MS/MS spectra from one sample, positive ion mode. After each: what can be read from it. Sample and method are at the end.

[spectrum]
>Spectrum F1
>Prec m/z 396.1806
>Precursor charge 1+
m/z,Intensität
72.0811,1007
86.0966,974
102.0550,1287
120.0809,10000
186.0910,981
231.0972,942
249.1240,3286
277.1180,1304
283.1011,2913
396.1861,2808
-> Fragments with one fitting formula: 120.0809 C8H10N+, 102.0550 C4H8NO2+, 86.0966 C5H12N+, 72.0811 C4H10N+. Often a marker: 120.0809 (phenylalanine immonium); isomers are possible. Formula candidates: C15H30N3O7S+, score 0.08. Retention 0.8 min.

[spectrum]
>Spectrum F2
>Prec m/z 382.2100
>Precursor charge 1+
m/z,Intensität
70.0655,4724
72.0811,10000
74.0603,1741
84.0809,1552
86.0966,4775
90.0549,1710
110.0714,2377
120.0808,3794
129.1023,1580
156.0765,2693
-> Fragments with one fitting formula: 156.0765 C6H10N3O2+, 120.0808 C8H10N+, 110.0714 C5H8N3+, 90.0549 C3H8NO2+, 86.0966 C5H12N+, 84.0809 C5H10N+, 74.0603 C3H8NO+, 72.0811 C4H10N+, 70.0655 C4H8N+. Often a marker: 120.0808 (phenylalanine immonium), 110.0714 (histidine immonium), 86.0966 (leucine or isoleucine immonium); isomers are possible. Retention 1.0 min.

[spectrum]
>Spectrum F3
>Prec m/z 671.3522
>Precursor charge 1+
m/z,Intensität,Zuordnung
70.0655,10000,C4H8N+
72.0812,3396,C4H10N+
84.0810,1912,C5H10N+
86.0965,3435,C5H12N+
110.0714,4417,C5H8N3+
120.0811,1808,C8H10N+
129.1026,2830,
156.0769,8813,C6H10N3O2+
169.0974,4316,C8H13N2O2+
423.2368,1678,
-> Likely formula C32H46N8O8 ([M+H]+, ion C32H47N8O8+). Confidence 0.89. Retention 2.4 min.
Possible structures for C32H46N8O8 [M+H]+ (probability): CC(NC(=O)C1CCCN1C(=O)C(Cc1ccccc1)NC(=O)C(N)C(C)O)C(=O)NC(C(=O)NC(Cc1cnc[nH]1)C(=O)O)C(C)C (in silico), p=0.11; CC(NC(=O)C1CCCN1C(=O)C(NC(=O)C(N)Cc1ccccc1)C(C)O)C(=O)NC(C(=O)NC(Cc1cnc[nH]1)C(=O)O)C(C)C (in silico), p=0.04; not listed, p=0.85

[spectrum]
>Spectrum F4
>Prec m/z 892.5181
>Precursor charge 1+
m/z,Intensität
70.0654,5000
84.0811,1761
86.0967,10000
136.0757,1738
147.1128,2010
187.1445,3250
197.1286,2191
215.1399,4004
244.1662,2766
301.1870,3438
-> Fragments with one fitting formula: 147.1128 C6H15N2O2+, 136.0757 C8H10NO+, 86.0967 C5H12N+, 84.0811 C5H10N+, 70.0654 C4H8N+. Often a marker: 136.0757 (tyrosine immonium), 86.0967 (leucine or isoleucine immonium), 84.0811 (lysine or pipecolate immonium); isomers are possible. Retention 2.6 min.

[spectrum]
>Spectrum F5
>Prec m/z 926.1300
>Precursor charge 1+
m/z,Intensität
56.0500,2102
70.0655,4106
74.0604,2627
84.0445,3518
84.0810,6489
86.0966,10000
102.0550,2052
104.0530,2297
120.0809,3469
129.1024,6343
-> Fragments with one fitting formula: 120.0809 C8H10N+, 102.0550 C4H8NO2+, 86.0966 C5H12N+, 84.0810 C5H10N+, 84.0445 C4H6NO+, 74.0604 C3H8NO+, 70.0655 C4H8N+, 56.0500 C3H6N+. Often a marker: 120.0809 (phenylalanine immonium), 86.0966 (leucine or isoleucine immonium), 84.0810 (lysine or pipecolate immonium); isomers are possible. Retention 4.2 min.

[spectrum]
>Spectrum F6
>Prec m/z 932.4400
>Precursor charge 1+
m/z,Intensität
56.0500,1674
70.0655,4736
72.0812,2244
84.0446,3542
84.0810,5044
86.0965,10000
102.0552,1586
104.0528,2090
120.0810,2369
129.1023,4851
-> Fragments with one fitting formula: 120.0810 C8H10N+, 102.0552 C4H8NO2+, 86.0965 C5H12N+, 84.0810 C5H10N+, 84.0446 C4H6NO+, 72.0812 C4H10N+, 70.0655 C4H8N+, 56.0500 C3H6N+. Often a marker: 120.0810 (phenylalanine immonium), 86.0965 (leucine or isoleucine immonium), 84.0810 (lysine or pipecolate immonium); isomers are possible. Retention 4.2 min.

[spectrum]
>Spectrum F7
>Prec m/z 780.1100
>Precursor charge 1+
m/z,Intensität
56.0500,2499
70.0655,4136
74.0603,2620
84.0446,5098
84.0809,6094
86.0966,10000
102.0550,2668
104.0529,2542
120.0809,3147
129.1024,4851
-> Fragments with one fitting formula: 120.0809 C8H10N+, 102.0550 C4H8NO2+, 86.0966 C5H12N+, 84.0809 C5H10N+, 84.0446 C4H6NO+, 74.0603 C3H8NO+, 70.0655 C4H8N+, 56.0500 C3H6N+. Often a marker: 120.0809 (phenylalanine immonium), 86.0966 (leucine or isoleucine immonium), 84.0809 (lysine or pipecolate immonium); isomers are possible. Retention 4.3 min.

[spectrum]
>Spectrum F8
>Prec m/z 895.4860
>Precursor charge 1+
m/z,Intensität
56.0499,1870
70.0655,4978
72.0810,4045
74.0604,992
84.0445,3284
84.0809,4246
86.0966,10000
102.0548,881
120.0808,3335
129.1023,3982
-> Fragments with one fitting formula: 120.0808 C8H10N+, 102.0548 C4H8NO2+, 86.0966 C5H12N+, 84.0809 C5H10N+, 84.0445 C4H6NO+, 74.0604 C3H8NO+, 72.0810 C4H10N+, 70.0655 C4H8N+, 56.0499 C3H6N+. Often a marker: 120.0808 (phenylalanine immonium), 86.0966 (leucine or isoleucine immonium), 84.0809 (lysine or pipecolate immonium); isomers are possible. Retention 4.5 min.

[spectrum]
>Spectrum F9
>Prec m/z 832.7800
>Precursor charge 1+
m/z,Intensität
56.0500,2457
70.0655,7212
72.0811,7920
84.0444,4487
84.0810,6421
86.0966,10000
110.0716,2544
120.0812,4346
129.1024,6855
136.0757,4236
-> Fragments with one fitting formula: 136.0757 C8H10NO+, 120.0812 C8H10N+, 110.0716 C5H8N3+, 86.0966 C5H12N+, 84.0810 C5H10N+, 84.0444 C4H6NO+, 72.0811 C4H10N+, 70.0655 C4H8N+, 56.0500 C3H6N+. Often a marker: 136.0757 (tyrosine immonium), 120.0812 (phenylalanine immonium), 110.0716 (histidine immonium); isomers are possible. Retention 4.7 min.

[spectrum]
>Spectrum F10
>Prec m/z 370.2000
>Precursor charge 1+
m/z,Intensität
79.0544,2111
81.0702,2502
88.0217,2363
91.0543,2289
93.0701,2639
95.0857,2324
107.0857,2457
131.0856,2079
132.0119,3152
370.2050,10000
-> Fragments with one fitting formula: 131.0856 C10H11+, 107.0857 C8H11+, 95.0857 C7H11+, 93.0701 C7H9+, 91.0543 C7H7+, 81.0702 C6H9+, 79.0544 C6H7+. Often a marker: 91.0543 (benzyl or tropylium); isomers are possible. Retention 5.0 min.

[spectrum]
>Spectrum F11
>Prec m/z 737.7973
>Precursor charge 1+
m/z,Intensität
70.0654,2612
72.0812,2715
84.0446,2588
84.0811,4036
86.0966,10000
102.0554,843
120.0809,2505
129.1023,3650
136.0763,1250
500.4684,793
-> Fragments with one fitting formula: 136.0763 C8H10NO+, 120.0809 C8H10N+, 102.0554 C4H8NO2+, 86.0966 C5H12N+, 84.0811 C5H10N+, 84.0446 C4H6NO+, 72.0812 C4H10N+, 70.0654 C4H8N+. Often a marker: 120.0809 (phenylalanine immonium), 86.0966 (leucine or isoleucine immonium), 84.0811 (lysine or pipecolate immonium); isomers are possible. Formula candidates: C47H101N4O+, score 0.18. Retention 5.3 min.

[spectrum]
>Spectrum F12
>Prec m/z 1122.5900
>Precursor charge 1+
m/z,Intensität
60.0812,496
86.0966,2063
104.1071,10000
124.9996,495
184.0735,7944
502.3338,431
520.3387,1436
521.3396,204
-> Fragments with one fitting formula: 104.1071 C5H14NO+, 86.0966 C5H12N+. Often a marker: 104.1071 (choline); isomers are possible. Retention 6.0 min.

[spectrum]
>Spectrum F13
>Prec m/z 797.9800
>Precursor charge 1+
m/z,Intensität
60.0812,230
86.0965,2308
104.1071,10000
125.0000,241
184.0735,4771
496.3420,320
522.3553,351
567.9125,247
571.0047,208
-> Fragments with one fitting formula: 104.1071 C5H14NO+, 86.0965 C5H12N+. Often a marker: 104.1071 (choline); isomers are possible. Retention 6.4 min.

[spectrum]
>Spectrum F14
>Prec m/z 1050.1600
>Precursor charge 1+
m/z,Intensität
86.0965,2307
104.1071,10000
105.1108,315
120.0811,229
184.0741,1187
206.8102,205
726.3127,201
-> Fragments with one fitting formula: 104.1071 C5H14NO+, 86.0965 C5H12N+. Often a marker: 104.1071 (choline); isomers are possible. Retention 6.4 min.

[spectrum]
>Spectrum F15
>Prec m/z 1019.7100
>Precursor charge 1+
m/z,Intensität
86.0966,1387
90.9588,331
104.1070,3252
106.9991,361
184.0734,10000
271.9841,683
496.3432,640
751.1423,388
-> Fragments with one fitting formula: 104.1070 C5H14NO+, 86.0966 C5H12N+. Often a marker: 104.1070 (choline); isomers are possible. Retention 6.7 min.

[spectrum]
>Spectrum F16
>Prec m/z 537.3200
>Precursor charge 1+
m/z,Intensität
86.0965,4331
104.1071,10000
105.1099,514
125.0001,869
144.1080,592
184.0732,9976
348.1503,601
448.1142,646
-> Fragments with one fitting formula: 104.1071 C5H14NO+, 86.0965 C5H12N+. Often a marker: 104.1071 (choline); isomers are possible. Retention 6.9 min.

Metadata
Species: Mus musculus
Acquired on: Q Exactive
Material: jejunum
Method: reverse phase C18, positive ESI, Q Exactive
Extract: methanol-water (1:1)
Data set: ABX 3D Mouse Plates 1-16
Repository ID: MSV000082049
